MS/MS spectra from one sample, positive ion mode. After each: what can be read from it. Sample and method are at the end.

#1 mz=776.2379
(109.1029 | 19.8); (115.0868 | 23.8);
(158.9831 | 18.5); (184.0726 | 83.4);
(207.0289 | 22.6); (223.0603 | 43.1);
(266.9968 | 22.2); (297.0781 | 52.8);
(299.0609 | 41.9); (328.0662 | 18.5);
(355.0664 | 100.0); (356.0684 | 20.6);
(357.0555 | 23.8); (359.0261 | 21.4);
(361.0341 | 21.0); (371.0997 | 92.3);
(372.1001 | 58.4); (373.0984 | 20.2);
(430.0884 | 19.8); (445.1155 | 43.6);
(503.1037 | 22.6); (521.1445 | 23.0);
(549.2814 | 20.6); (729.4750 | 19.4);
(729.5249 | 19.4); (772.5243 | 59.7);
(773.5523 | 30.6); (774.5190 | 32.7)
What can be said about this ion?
Low-mass fragments fit 115.0868 C5H11N2O+. Elutes at 6.4 min.

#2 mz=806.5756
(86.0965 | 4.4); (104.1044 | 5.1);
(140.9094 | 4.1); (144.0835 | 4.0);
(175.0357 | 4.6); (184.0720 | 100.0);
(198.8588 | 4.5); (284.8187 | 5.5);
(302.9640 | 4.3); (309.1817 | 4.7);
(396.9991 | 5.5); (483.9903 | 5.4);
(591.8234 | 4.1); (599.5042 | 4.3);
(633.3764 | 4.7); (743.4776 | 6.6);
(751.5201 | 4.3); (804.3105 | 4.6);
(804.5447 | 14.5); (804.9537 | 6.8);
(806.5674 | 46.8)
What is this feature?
Ion formula probably C46H81NO8P+. Elutes at 6.5 min.
Peaks: 86.0965 C5H12N+; 175.0357 C3H12O6P+; 184.0720 C5H15NO4P+; 599.5042 C39H67O4+; 751.5201 C43H76O8P+ (loss of C3H5N); 806.5674 precursor

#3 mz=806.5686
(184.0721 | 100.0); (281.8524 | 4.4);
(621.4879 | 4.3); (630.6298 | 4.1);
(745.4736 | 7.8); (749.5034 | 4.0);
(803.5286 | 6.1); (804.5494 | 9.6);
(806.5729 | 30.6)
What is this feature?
C46H81NO8P+; most likely C46H80NO8P as [M+H]+. No structure assigned. Likely class: Glycerophospholipids. Elutes at 6.5 min.
Peaks: 184.0721 C5H15NO4P+; 749.5034 C43H74O8P+ (loss of C3H7N); 806.5729 precursor

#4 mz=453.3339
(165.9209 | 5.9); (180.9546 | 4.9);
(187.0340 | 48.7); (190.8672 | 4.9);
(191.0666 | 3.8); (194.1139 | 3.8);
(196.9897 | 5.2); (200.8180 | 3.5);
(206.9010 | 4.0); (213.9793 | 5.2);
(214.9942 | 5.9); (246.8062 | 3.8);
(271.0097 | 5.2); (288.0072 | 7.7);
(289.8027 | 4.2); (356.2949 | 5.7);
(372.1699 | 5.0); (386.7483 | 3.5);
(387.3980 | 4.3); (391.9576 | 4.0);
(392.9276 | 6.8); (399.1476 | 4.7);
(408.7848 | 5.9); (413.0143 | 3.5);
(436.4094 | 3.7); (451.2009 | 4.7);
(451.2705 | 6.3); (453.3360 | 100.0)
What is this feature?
Ion formula probably C30H45O3+. This scan alone may not settle the call. Elutes at 6.5 min.

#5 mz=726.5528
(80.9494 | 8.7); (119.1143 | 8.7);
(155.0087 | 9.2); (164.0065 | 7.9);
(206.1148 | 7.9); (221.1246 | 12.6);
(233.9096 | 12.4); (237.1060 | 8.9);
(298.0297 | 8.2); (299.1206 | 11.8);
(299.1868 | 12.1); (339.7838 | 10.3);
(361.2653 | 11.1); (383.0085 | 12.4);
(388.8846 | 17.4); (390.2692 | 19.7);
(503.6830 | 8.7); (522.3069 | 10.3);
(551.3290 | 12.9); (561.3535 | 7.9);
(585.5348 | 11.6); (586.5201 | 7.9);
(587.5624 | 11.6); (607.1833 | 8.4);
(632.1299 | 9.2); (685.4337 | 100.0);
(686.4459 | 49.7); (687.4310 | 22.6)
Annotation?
Losses from the precursor: C2H8NO4P to 585.5348. Elutes at 6.5 min.

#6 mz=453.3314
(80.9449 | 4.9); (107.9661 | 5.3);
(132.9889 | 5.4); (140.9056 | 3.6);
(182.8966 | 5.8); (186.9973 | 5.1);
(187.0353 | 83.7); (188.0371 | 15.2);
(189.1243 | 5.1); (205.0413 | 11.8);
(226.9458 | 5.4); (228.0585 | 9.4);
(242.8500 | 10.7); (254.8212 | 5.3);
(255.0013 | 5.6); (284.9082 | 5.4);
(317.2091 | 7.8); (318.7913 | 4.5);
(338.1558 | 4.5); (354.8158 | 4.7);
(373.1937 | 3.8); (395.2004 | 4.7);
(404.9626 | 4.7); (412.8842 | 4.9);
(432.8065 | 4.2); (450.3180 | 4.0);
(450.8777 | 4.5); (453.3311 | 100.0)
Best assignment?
Ion formula probably C30H45O3+. This scan alone may not settle the call. Some main peaks are unassigned, so the spectrum may be mixed. Elutes at 6.5 min.

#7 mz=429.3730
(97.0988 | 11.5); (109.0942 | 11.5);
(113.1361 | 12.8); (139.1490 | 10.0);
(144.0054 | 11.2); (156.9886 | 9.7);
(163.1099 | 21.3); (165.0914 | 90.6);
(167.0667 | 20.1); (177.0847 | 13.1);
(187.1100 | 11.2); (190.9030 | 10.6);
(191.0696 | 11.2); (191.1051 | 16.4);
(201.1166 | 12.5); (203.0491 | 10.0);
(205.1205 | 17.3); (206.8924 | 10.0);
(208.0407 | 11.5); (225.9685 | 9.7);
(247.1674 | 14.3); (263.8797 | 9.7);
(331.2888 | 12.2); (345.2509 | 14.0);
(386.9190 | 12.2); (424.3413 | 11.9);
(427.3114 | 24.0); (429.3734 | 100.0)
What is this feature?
Ion formula probably C29H49O2+. Elutes at 6.6 min.

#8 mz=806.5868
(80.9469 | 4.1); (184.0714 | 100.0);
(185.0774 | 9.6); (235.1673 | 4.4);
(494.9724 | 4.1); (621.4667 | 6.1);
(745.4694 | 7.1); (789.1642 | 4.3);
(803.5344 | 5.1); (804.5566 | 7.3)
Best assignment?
Tentatively the lipid PC 35:1;O2 (C43H84NO10P, [M+H]+). Elutes at 6.6 min.
Peaks: 184.0714 C5H15NO4P+; 235.1673 C15H23O2+

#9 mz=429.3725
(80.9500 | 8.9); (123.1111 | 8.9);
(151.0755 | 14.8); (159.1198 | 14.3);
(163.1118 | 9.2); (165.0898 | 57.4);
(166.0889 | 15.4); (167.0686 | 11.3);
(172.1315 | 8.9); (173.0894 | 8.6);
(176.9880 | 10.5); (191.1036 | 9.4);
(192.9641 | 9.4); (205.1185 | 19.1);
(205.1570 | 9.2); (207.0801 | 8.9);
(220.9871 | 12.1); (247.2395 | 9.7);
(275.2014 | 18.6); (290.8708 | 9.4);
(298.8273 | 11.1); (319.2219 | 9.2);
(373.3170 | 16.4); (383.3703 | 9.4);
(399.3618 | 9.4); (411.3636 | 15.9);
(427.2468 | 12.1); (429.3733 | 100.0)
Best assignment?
Ion formula probably C29H49O2+. Elutes at 6.6 min.

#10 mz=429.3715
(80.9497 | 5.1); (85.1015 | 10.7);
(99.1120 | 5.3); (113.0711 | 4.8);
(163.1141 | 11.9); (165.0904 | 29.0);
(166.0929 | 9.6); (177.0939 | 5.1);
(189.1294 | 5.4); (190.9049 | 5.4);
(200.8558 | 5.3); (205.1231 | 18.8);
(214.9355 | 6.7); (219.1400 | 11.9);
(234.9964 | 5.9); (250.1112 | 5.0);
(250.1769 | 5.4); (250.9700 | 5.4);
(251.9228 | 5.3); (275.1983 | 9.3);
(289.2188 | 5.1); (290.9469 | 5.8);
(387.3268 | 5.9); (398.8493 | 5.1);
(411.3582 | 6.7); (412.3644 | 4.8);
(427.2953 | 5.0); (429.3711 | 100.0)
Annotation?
Ion formula probably C29H49O2+. Elutes at 6.6 min.

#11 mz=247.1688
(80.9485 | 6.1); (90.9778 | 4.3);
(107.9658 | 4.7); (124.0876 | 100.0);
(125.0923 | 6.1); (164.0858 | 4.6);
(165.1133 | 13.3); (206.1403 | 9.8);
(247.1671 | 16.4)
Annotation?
Ion formula probably C12H19N6+. This scan alone may not settle the call. Elutes at 6.7 min.
Peaks: 124.0876 C6H10N3+ (loss of C6H9N3); 165.1133 C8H13N4+ (loss of C4H6N2); 206.1403 C10H16N5+ (loss of C2H3N); 247.1671 precursor

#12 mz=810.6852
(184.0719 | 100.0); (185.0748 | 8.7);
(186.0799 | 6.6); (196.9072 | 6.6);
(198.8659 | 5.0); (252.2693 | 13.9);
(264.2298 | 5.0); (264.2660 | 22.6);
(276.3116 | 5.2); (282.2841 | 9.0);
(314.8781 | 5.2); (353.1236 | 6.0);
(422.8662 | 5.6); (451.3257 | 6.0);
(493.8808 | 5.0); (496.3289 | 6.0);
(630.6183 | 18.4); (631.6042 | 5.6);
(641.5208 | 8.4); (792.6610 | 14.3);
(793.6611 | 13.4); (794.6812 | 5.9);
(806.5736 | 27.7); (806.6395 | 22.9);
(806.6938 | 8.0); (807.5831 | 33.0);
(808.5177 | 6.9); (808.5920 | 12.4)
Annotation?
Losses from the precursor: NH3 to 793.6611, C6H12O6 to 630.6183. Elutes at 6.7 min.

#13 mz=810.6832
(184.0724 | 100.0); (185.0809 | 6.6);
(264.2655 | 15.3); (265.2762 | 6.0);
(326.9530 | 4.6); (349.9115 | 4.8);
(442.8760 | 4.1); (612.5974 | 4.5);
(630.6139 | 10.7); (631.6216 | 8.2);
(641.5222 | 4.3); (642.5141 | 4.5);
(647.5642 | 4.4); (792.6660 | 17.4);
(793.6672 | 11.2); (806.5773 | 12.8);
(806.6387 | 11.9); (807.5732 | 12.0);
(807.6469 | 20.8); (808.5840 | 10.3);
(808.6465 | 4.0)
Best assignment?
Losses from the precursor: H2O to 792.6660, C6H12O6 to 630.6139. Elutes at 6.7 min.

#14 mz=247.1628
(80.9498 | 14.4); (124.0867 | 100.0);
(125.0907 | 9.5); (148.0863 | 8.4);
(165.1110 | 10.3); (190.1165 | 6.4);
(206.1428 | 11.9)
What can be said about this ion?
Possibly a dimer of the ion at 124.0867. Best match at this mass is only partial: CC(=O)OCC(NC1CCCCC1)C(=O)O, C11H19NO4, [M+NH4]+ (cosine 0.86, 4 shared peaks). Elutes at 6.8 min.

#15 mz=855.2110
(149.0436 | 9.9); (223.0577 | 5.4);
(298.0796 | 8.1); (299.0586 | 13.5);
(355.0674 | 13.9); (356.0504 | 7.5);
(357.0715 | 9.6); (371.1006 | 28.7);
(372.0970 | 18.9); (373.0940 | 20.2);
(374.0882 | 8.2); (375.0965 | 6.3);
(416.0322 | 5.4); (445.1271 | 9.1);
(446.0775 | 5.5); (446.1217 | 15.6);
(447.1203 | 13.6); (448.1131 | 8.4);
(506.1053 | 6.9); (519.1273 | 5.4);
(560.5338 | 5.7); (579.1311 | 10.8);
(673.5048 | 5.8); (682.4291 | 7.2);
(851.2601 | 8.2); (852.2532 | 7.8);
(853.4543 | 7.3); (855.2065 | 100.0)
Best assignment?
Ion formula probably C42H40NaO18+. This scan alone may not settle the call. Elutes at 6.8 min.
Peaks: 149.0436 C5H9O5+; 371.1006 C25H16NaO2+; 855.2065 precursor

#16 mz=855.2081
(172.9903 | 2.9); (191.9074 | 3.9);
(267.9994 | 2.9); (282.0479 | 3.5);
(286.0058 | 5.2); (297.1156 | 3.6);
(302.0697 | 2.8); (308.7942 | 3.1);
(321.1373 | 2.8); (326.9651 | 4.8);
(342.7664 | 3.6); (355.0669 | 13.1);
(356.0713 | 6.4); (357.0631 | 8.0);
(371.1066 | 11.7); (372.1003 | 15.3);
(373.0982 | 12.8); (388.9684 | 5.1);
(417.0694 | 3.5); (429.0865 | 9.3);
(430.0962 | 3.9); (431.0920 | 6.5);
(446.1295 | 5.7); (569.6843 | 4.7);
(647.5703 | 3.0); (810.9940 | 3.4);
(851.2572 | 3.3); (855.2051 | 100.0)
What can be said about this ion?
Reads as siloxane background ion. This scan alone may not settle the call. Elutes at 6.8 min.

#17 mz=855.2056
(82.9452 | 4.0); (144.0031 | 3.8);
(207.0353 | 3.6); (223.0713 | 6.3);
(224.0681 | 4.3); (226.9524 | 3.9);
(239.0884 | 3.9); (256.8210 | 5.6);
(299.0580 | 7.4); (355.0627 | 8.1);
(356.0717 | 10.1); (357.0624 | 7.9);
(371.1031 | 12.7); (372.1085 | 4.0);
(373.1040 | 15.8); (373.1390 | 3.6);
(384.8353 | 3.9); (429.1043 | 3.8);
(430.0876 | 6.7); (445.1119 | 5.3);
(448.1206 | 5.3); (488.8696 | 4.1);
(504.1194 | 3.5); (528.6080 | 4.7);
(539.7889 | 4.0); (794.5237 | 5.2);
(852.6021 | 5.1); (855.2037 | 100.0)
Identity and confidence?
Reads as siloxane background ion. This scan alone may not settle the call. Elutes at 6.8 min.

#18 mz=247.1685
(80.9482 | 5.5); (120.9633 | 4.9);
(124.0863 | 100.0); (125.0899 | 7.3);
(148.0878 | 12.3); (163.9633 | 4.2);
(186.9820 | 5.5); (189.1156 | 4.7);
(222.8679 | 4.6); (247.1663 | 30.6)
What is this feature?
Ion formula probably C12H19N6+. This scan alone may not settle the call. Elutes at 6.9 min.
Peaks: 124.0863 C6H10N3+ (loss of C6H9N3); 148.0878 C8H10N3+ (loss of C4H9N3); 247.1663 precursor

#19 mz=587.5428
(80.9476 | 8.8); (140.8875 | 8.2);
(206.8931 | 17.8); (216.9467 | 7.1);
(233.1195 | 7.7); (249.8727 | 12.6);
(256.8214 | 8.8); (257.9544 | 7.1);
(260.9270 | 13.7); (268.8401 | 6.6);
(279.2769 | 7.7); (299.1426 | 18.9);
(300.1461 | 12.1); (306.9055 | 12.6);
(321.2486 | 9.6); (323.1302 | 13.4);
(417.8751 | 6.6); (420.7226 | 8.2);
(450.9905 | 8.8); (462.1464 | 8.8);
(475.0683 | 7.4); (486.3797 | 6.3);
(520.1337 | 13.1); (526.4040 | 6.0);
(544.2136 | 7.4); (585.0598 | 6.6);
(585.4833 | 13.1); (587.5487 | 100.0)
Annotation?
Ion formula probably C36H72N2NaO2+. This ion alone may not settle the call. Elutes at 7.0 min.

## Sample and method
Species: Homo sapiens
MS platform: maXis
Data set: DrugMetabolism
MassIVE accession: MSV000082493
